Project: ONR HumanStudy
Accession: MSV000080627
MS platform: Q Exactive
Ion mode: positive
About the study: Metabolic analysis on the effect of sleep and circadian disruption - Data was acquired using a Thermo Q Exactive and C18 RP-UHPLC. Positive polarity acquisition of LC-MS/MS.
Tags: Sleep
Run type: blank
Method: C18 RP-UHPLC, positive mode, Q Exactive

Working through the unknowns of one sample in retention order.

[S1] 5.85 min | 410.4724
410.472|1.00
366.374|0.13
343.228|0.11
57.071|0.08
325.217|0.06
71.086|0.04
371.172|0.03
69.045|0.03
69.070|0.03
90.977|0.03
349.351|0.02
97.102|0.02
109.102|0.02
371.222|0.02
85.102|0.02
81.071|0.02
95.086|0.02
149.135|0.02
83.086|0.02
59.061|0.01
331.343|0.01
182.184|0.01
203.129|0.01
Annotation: Best ion formula, uncertain: C28H60N+.

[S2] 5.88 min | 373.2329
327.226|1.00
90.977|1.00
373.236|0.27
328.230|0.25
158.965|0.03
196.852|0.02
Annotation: Best ion formula, uncertain: C21H34NaO4+. May be an in-source fragment.

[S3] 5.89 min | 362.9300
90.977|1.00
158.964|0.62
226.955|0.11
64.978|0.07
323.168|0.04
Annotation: Likely salt cluster ion: C2H9O10SNa6+.

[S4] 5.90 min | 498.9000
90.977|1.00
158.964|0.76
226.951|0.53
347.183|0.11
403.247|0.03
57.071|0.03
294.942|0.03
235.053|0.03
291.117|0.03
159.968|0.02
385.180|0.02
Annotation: Likely salt cluster ion: C7H3O10F6Na6+.

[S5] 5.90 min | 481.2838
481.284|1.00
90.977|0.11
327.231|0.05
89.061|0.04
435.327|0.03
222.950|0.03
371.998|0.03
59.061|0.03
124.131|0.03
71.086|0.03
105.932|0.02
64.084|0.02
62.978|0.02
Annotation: Not annotated.

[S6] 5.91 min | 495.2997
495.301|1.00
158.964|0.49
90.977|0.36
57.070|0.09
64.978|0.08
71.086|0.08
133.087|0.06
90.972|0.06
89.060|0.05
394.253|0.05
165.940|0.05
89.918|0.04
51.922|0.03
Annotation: The ion is C29H45NaO3P+. Another ion of the same compound would help confirm this.

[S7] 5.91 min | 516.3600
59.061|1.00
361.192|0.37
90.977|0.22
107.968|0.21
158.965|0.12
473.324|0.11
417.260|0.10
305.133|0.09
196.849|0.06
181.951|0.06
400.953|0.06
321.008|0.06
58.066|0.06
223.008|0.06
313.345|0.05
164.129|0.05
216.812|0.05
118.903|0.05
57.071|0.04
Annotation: Unknown.

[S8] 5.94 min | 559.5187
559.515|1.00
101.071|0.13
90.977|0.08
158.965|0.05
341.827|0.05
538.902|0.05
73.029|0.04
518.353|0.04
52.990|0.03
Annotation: The ion is C34H68N2NaO2+. Another ion of the same compound would help confirm this.

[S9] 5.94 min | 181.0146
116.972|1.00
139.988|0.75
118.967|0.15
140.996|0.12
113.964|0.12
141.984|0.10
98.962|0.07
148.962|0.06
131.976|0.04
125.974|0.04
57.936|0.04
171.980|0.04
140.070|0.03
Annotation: Likely inorganic or metal-containing ion.

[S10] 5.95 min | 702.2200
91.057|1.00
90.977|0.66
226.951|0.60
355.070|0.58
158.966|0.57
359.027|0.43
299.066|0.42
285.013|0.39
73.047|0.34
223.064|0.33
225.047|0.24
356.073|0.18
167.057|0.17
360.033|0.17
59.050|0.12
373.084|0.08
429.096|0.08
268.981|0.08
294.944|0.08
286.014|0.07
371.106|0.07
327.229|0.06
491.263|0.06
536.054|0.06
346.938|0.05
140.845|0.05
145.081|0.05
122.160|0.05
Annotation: Likely siloxane background ion. A better scan would help confirm this.

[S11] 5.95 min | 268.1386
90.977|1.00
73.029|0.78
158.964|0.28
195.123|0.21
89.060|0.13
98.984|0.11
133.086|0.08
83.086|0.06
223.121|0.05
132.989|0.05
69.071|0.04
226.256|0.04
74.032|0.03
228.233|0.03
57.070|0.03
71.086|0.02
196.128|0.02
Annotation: Best ion formula, uncertain: C10H22NO7+. A better scan would help confirm this. Much of the strong signal is not assigned to this ion.

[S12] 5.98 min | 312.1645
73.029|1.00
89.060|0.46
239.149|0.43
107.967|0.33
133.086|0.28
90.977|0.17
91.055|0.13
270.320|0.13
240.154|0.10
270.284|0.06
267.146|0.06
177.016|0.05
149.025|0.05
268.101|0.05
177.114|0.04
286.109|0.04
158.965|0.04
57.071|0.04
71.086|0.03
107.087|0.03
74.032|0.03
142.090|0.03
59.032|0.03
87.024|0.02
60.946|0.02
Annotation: Likely formula C12H22O8 ([M+NH4]+, ion C12H26NO8+).
Annotated peaks: 73.029 = C3H5O2+; 89.060 = C4H9O2+; 91.055 = C7H7+; 133.086 = C6H13O3+; 239.149 = C10H23O6+ (loss of C2H3NO2); 268.101 = C9H18NO8+ (loss of C3H8)
Candidates for C12H22O8 [M+NH4]+, with the chance of each: O=COCCOCCOCCOCCOCCOC=O (in silico): 0.16; O=C(O)CCOCCOCCOCCOCCC(=O)O: 0.05; not listed: 0.79

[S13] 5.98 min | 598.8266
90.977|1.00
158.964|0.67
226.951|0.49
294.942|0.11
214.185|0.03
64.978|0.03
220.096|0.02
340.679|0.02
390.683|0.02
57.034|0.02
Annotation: Likely inorganic or metal-containing ion.

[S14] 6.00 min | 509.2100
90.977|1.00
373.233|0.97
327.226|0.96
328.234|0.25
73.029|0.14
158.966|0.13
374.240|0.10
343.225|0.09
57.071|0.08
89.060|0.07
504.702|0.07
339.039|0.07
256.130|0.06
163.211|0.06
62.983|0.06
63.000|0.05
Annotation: Not annotated.

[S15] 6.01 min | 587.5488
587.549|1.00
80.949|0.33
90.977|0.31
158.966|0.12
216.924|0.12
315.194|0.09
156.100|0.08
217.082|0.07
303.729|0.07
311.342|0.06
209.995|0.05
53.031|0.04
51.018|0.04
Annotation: Likely inorganic or metal-containing ion. A better scan would help confirm this.

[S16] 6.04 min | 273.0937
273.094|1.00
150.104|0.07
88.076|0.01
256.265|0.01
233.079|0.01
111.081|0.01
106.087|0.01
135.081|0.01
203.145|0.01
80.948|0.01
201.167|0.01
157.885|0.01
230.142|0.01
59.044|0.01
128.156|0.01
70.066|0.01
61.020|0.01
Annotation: Best ion formula, uncertain: C10H18NaO7+. Another ion of the same compound would help confirm this.
Annotated peaks: 111.081 = C7H11O+; 135.081 = C9H11O+; 273.094 = C10H18NaO7+ (precursor)

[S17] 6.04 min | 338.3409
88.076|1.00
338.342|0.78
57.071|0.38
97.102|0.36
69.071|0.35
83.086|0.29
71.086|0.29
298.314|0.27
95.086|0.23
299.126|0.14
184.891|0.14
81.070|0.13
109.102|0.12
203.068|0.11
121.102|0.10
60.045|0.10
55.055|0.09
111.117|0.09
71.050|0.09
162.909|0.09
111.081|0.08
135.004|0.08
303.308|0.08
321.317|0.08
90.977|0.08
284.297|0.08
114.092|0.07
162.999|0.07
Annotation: Likely formula C22H43NO ([M+H]+, ion C22H44NO+).
Annotated peaks: 55.055 = C4H7+; 57.071 = C4H9+; 60.045 = C2H6NO+; 69.071 = C5H9+; 71.050 = C4H7O+; 71.086 = C5H11+; 81.070 = C6H9+; 83.086 = C6H11+; 88.076 = C4H10NO+; 95.086 = C7H11+; 97.102 = C7H13+; 109.102 = C8H13+; 111.081 = C7H11O+; 111.117 = C8H15+; 114.092 = C6H12NO+; 121.102 = C9H13+; 284.297 = C18H38NO+ (loss of C4H6); 321.317 = C22H41O+ (loss of NH3); 338.342 = C22H44NO+ (precursor)

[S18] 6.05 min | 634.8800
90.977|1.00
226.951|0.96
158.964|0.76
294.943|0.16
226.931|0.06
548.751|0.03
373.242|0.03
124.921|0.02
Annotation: Likely inorganic or metal-containing ion.

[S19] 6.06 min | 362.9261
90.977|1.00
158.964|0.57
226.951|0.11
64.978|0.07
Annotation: Likely salt cluster ion: C2H9O10SNa6+.
